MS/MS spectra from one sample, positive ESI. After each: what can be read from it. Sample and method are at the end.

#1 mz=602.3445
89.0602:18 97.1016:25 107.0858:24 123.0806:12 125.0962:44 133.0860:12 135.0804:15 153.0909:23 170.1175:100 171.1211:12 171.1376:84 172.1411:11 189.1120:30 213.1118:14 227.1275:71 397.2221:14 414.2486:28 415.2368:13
Candidate ion formulas, none certain: C30H53NO9P+ (90% of fragment height). Top candidate: [M+H]+ of C30H52NO9P. Assuming C30H53NO9P+: fragments: 227.1275 C12H19O4+, 213.1118 C11H17O4+, 189.1120 C9H17O4+, 171.1376 C10H19O2+, 170.1175 C9H16NO2+, 153.0909 C9H13O2+, 135.0804 C9H11O+, 125.0962 C8H13O+, 123.0806 C8H11O+, 107.0858 C8H11+, 97.1016 C7H13+, 89.0602 C4H9O2+. Observed at 4.6 min.

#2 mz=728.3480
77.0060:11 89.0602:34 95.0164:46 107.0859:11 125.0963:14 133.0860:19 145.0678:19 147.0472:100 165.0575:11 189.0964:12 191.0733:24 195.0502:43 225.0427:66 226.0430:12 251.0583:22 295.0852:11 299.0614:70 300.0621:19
Fragments with one fitting formula: 125.0963 C8H13O+, 107.0859 C8H11+, 89.0602 C4H9O2+. Commonly read as 89.0602 (polyethylene glycol unit), though other structures fit. Observed at 4.6 min.

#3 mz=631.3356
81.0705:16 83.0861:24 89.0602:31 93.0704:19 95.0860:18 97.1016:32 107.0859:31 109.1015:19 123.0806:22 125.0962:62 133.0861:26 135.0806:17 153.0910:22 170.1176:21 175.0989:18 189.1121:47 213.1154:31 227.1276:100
Fragments with one fitting formula: 135.0806 C9H11O+, 125.0962 C8H13O+, 123.0806 C8H11O+, 109.1015 C8H13+, 107.0859 C8H11+, 97.1016 C7H13+, 95.0860 C7H11+, 93.0704 C7H9+, 89.0602 C4H9O2+, 83.0861 C6H11+, 81.0705 C6H9+. Commonly read as 89.0602 (polyethylene glycol unit), though other structures fit. Observed at 4.6 min.

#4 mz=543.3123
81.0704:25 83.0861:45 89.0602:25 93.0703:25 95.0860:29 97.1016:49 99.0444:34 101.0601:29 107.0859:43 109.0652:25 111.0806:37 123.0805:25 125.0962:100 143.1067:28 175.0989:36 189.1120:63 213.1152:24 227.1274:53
Candidate ion formulas, none certain: C23H47N2O12+ (100% of fragment height). Top candidate: [M+H]+ of C23H46N2O12. Assuming C23H47N2O12+: main product ions: 227.1274 C12H19O4+, 189.1120 C9H17O4+, 143.1067 C8H15O2+, 125.0962 C8H13O+, 123.0805 C8H11O+, 111.0806 C7H11O+, 109.0652 C7H9O+, 107.0859 C8H11+, 101.0601 C5H9O2+, 99.0444 C5H7O2+, 97.1016 C7H13+, 95.0860 C7H11+, 93.0703 C7H9+, 89.0602 C4H9O2+, 83.0861 C6H11+, 81.0704 C6H9+. Observed at 4.6 min.

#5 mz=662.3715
79.0549:13[C6H7+] 81.0704:13[C6H9+] 83.0861:17[C6H11+] 95.0859:13[C7H11+] 97.1016:32[C7H13+] 107.0858:22[C8H11+] 125.0962:53[C8H13O+] 149.0961:16[C10H13O+] 153.0910:13[C9H13O2+] 163.1117:16[C11H15O+] 171.1019:13[C9H15O3+] 189.1120:44[C9H17O4+] 213.1118:28[C11H17O4+] 227.1274:100[C12H19O4+] 245.1421:17[C15H19NO2+•] 415.2323:14[C21H35O8+] 439.2321:16[C23H35O8+] 609.3259:16[C32H49O11+]
Tentative composition C32H56NO13+. A better scan would help confirm this. Confidence 0.61. Observed at 4.6 min.

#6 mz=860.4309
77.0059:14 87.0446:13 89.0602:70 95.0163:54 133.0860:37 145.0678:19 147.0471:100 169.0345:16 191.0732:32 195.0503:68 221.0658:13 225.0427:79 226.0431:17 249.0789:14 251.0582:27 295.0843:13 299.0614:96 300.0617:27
Fragments with one fitting formula: 89.0602 C4H9O2+, 87.0446 C4H7O2+. Commonly read as 89.0602 (polyethylene glycol unit), though other structures fit. Observed at 4.6 min.

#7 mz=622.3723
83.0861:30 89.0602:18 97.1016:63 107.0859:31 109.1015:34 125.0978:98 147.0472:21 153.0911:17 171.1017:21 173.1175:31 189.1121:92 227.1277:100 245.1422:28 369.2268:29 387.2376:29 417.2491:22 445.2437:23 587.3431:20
Fragments with one fitting formula: 173.1175 C9H17O3+, 109.1015 C8H13+, 107.0859 C8H11+, 97.1016 C7H13+, 89.0602 C4H9O2+, 83.0861 C6H11+. Commonly read as 89.0602 (polyethylene glycol unit), though other structures fit. Observed at 4.6 min.

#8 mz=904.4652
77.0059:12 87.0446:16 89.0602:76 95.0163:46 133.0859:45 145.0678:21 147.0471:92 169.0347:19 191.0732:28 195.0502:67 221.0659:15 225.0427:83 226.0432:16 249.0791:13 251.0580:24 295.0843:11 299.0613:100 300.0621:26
Fragments with one fitting formula: 89.0602 C4H9O2+, 87.0446 C4H7O2+. Commonly read as 89.0602 (polyethylene glycol unit), though other structures fit. Observed at 4.6 min.

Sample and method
Listed for the study as a whole: Homo sapiens, environmental samples
Acquired on: Orbitrap (Q-Exactive)
Study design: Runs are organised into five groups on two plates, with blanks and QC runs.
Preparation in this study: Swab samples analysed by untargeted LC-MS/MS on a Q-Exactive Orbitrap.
Material: swab
